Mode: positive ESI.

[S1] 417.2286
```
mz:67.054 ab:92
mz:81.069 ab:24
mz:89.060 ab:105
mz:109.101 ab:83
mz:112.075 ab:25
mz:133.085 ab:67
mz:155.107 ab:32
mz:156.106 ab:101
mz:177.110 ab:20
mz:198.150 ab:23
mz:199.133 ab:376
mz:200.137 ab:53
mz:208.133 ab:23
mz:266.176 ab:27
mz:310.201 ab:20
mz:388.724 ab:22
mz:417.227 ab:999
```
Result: By mass alone: 155.107 C9H15O2+, 109.101 C8H13+, 89.060 C4H9O2+, 81.069 C6H9+, 67.054 C5H7+. Retention time: 722 s.

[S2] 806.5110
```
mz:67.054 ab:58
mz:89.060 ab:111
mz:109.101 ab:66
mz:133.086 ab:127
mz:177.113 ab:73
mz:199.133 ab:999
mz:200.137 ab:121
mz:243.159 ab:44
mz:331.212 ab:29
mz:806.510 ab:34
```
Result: By mass alone: 133.086 C6H13O3+, 109.101 C8H13+, 89.060 C4H9O2+, 67.054 C5H7+. Retention time: 723 s.

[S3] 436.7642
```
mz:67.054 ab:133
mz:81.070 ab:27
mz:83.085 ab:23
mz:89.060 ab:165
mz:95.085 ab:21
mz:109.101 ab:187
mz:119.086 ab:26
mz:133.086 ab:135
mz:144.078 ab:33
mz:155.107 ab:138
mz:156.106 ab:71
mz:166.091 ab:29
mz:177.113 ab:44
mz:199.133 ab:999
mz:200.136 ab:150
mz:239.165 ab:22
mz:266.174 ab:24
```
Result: By mass alone: 155.107 C9H15O2+, 133.086 C6H13O3+, 109.101 C8H13+, 89.060 C4H9O2+, 67.054 C5H7+. Retention time: 726 s.

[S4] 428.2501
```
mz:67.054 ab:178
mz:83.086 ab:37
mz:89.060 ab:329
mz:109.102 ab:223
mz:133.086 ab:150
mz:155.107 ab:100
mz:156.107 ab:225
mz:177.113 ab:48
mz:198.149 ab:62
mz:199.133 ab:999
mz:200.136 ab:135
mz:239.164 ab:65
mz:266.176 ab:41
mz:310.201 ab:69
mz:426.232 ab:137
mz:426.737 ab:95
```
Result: Formula candidates: C18H38NO10+ (77% of fragment height). By mass alone: 155.107 C9H15O2+, 133.086 C6H13O3+, 109.102 C8H13+, 89.060 C4H9O2+, 67.054 C5H7+. Retention time: 727 s.

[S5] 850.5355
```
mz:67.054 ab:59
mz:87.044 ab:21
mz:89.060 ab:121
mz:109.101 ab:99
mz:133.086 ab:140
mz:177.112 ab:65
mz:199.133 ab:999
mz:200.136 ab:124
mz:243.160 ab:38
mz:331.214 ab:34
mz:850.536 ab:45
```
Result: By mass alone: 133.086 C6H13O3+, 109.101 C8H13+, 89.060 C4H9O2+, 67.054 C5H7+. Retention time: 728 s.

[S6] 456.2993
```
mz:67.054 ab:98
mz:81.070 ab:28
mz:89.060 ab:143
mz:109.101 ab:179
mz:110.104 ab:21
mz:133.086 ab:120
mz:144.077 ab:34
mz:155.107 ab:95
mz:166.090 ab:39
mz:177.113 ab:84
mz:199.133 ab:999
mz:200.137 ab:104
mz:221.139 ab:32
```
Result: By mass alone: 155.107 C9H15O2+, 133.086 C6H13O3+, 109.101 C8H13+, 89.060 C4H9O2+, 67.054 C5H7+. Retention time: 730 s.

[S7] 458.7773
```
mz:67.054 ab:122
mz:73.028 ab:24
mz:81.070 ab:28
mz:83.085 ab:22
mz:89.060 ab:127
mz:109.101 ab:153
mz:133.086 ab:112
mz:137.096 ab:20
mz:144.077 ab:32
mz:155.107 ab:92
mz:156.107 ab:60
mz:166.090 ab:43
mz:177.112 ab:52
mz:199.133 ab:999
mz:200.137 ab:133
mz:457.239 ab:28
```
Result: By mass alone: 155.107 C9H15O2+, 133.086 C6H13O3+, 109.101 C8H13+, 89.060 C4H9O2+, 67.054 C5H7+. Retention time: 731 s.

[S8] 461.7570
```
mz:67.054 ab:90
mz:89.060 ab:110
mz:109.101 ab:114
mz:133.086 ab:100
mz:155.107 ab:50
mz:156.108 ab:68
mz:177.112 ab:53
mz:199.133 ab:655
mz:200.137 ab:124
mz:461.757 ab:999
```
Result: By mass alone: 155.107 C9H15O2+, 133.086 C6H13O3+, 109.101 C8H13+, 89.060 C4H9O2+, 67.054 C5H7+. Retention time: 732 s.

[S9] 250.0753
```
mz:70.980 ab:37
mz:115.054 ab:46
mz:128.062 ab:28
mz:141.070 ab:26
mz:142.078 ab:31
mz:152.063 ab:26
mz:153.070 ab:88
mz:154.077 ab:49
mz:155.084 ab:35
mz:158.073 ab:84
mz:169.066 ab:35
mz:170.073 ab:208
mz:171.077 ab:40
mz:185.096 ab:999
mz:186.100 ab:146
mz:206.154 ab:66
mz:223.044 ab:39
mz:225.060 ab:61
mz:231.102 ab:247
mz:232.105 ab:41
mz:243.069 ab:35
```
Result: Probably not a sample metabolite as such: calcium adduct ion, CaC11H16NO3+. Retention time: 738 s.

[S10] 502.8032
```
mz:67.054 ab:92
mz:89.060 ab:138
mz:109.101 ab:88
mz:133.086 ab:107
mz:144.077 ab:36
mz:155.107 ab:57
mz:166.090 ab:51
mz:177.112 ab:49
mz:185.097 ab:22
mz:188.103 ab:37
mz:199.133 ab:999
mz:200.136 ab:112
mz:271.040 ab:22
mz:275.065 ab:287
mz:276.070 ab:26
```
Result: By mass alone: 155.107 C9H15O2+, 133.086 C6H13O3+, 109.101 C8H13+, 89.060 C4H9O2+, 67.054 C5H7+. Retention time: 740 s.

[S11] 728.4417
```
mz:83.086 ab:47 "C6H11+"
mz:97.101 ab:72 "C7H13+"
mz:99.044 ab:33
mz:125.096 ab:44 "C8H13O+"
mz:197.117 ab:51 "C11H17O3+"
mz:199.133 ab:41 "C11H19O3+"
mz:215.128 ab:999 "C11H19O4+"
mz:216.131 ab:104
mz:259.154 ab:153 "C13H23O5+"
mz:303.180 ab:92 "C15H27O6+"
mz:347.207 ab:50 "C17H31O7+"
mz:523.311 ab:30
mz:693.405 ab:36
mz:728.445 ab:79 "C34H66NO15+ precursor"
```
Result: Likely formula C34H62O15 ([M+NH4]+, ion C34H66NO15+). Retention time: 783 s.
Chance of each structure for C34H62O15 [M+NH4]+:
- 15% O=C(O)CCCCCCCC(=O)OCCOCCOCCOCCOCCOCCOCCOCCOC(=O)CCCCCCCC(=O)O (in silico)
- 85% none of these

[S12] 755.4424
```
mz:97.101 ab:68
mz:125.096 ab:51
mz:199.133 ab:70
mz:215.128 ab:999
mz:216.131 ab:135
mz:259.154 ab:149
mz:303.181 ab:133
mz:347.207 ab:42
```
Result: By mass alone: 125.096 C8H13O+, 97.101 C7H13+. Retention time: 785 s.

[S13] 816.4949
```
mz:83.086 ab:48 "C6H11+"
mz:89.060 ab:20
mz:97.102 ab:81 "C7H13+"
mz:99.045 ab:42 "C5H7O2+"
mz:107.086 ab:31
mz:125.096 ab:57 "C8H13O+"
mz:133.087 ab:20
mz:197.118 ab:43 "C11H17O3+"
mz:199.134 ab:46 "C11H19O3+"
mz:215.129 ab:999 "C11H19O4+"
mz:216.132 ab:107
mz:259.155 ab:180 "C13H23O5+"
mz:260.160 ab:21
mz:303.181 ab:119 "C15H27O6+"
mz:304.185 ab:25
mz:347.207 ab:70 "C17H31O7+"
mz:391.235 ab:30
mz:781.457 ab:27
mz:816.492 ab:84 "C38H74NO17+ precursor"
```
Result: Best ion formula, uncertain: C38H74NO17+. Retention time: 787 s.
Chance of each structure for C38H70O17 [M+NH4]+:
- 20% O=C(O)CCCCCCCC(=O)OCCOCCOCCOCCOCCOCCOCCOCCOCCOCCOC(=O)CCCCCCCC(=O)O (in silico)
- 80% none of these

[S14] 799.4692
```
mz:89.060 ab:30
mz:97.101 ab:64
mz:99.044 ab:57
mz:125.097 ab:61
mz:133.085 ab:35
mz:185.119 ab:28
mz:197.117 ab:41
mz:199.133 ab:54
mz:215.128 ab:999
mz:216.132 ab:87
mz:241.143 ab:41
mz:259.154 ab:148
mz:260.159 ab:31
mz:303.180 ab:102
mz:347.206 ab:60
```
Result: By mass alone: 125.097 C8H13O+, 99.044 C5H7O2+, 97.101 C7H13+. Retention time: 788 s.

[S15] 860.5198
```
mz:79.054 ab:24
mz:83.085 ab:44 "C6H11+"
mz:89.060 ab:21
mz:97.101 ab:83 "C7H13+"
mz:99.044 ab:34
mz:107.085 ab:29
mz:125.096 ab:62 "C8H13O+"
mz:133.086 ab:22
mz:197.117 ab:42 "C11H17O3+"
mz:199.133 ab:31
mz:215.128 ab:999 "C11H19O4+"
mz:216.131 ab:125
mz:259.154 ab:148 "C13H23O5+"
mz:303.180 ab:115 "C15H27O6+"
mz:347.207 ab:74 "C17H31O7+"
mz:391.234 ab:30
mz:860.519 ab:113 "C40H78NO18+ precursor"
```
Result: Likely formula C40H74O18 ([M+NH4]+, ion C40H78NO18+). Retention time: 789 s.
Chance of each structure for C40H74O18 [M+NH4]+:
- 16% O=C(O)CCCCCCCC(=O)OCCOCCOCCOCCOCCOCCOCCOCCOCCOCCOCCOC(=O)CCCCCCCC(=O)O (in silico)
- 84% none of these

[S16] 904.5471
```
mz:83.085 ab:57 "C6H11+"
mz:89.060 ab:26
mz:97.101 ab:91 "C7H13+"
mz:99.044 ab:39
mz:107.085 ab:28
mz:125.096 ab:69 "C8H13O+"
mz:133.086 ab:27
mz:197.117 ab:37
mz:199.133 ab:32
mz:215.128 ab:999 "C11H19O4+"
mz:216.131 ab:124
mz:241.143 ab:28
mz:259.154 ab:159 "C13H23O5+"
mz:303.181 ab:136 "C15H27O6+"
mz:347.207 ab:87 "C17H31O7+"
mz:391.233 ab:34
mz:904.547 ab:145 "C42H82NO19+ precursor"
```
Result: Best ion formula, uncertain: C42H82NO19+. Retention time: 792 s.
Chance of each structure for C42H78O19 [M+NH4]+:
- 13% O=C(O)CCCCCCCC(=O)OCCOCCOCCOCCOCCOCCOCCOCCOCCOCCOCCOCCOC(=O)CCCCCCCC(=O)O (in silico)
- 87% none of these

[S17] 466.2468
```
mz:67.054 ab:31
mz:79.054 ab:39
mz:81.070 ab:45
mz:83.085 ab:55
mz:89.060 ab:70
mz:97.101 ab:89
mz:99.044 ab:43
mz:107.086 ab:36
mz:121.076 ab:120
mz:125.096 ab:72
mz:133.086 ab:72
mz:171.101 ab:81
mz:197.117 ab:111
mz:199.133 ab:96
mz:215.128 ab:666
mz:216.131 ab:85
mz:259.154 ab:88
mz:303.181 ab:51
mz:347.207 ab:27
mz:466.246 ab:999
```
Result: By mass alone: 133.086 C6H13O3+, 125.096 C8H13O+, 121.076 C7H9N2+, 107.086 C8H11+, 99.044 C5H7O2+, 97.101 C7H13+, 89.060 C4H9O2+, 83.085 C6H11+, 81.070 C6H9+, 79.054 C6H7+. Retention time: 793 s.

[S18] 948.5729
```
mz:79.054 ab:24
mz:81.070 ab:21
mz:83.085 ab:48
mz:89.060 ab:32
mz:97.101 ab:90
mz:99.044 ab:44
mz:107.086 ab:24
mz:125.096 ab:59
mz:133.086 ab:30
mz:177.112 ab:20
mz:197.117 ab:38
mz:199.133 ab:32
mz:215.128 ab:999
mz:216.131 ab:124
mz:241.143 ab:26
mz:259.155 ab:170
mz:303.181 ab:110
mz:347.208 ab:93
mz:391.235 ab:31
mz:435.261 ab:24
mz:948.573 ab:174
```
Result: By mass alone: 125.096 C8H13O+, 97.101 C7H13+. Retention time: 793 s.

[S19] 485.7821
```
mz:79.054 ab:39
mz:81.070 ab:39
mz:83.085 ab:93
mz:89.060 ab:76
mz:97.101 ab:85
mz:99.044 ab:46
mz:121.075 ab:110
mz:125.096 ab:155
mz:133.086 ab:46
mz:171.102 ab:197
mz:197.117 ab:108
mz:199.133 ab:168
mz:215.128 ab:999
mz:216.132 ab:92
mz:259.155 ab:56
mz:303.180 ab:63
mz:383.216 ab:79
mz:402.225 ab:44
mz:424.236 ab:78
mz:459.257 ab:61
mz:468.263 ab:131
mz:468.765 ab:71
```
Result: By mass alone: 171.102 C9H15O3+, 125.096 C8H13O+, 121.075 C7H9N2+, 97.101 C7H13+, 89.060 C4H9O2+, 83.085 C6H11+. Retention time: 794 s.

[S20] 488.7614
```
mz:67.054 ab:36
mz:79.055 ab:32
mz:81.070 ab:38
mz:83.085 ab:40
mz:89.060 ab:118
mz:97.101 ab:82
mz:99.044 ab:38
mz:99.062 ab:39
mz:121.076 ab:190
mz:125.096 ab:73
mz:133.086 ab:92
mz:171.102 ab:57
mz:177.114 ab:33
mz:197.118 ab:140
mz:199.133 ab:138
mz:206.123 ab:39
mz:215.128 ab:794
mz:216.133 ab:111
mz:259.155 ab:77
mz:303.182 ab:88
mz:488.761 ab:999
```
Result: By mass alone: 171.102 C9H15O3+, 133.086 C6H13O3+, 121.076 C7H9N2+, 97.101 C7H13+, 89.060 C4H9O2+, 83.085 C6H11+. Retention time: 794 s.

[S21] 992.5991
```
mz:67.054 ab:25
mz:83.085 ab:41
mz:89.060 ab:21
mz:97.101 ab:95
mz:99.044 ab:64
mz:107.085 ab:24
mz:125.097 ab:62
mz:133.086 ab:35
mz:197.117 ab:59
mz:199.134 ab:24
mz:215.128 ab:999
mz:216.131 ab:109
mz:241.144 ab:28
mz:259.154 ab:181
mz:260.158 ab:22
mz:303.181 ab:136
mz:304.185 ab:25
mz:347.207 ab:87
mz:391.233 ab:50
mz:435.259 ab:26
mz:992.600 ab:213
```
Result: By mass alone: 125.097 C8H13O+, 99.044 C5H7O2+, 97.101 C7H13+. Retention time: 796 s.

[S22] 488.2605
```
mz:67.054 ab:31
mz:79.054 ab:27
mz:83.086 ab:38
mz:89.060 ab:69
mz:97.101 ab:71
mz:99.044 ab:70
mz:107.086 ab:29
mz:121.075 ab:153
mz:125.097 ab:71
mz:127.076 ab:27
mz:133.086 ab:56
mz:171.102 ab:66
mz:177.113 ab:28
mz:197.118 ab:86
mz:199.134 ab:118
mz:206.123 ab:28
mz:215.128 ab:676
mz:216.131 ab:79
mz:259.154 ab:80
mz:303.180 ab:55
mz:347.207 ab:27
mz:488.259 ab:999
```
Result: Formula candidates: C22H38N3O9+ (84% of fragment height). By mass alone: 171.102 C9H15O3+, 133.086 C6H13O3+, 125.097 C8H13O+, 99.044 C5H7O2+, 97.101 C7H13+, 89.060 C4H9O2+, 83.086 C6H11+. Retention time: 796 s.

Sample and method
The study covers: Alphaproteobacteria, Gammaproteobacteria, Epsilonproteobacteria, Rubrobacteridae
Mass spectrometer: maXis
Preparation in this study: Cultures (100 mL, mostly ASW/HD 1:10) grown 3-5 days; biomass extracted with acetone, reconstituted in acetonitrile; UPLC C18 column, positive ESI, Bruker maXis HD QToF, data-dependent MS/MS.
This injection: extract: acetone extract of biomass; method: C18 reversed phase, positive ESI, maXis QToF; material: bacterial cells
Project: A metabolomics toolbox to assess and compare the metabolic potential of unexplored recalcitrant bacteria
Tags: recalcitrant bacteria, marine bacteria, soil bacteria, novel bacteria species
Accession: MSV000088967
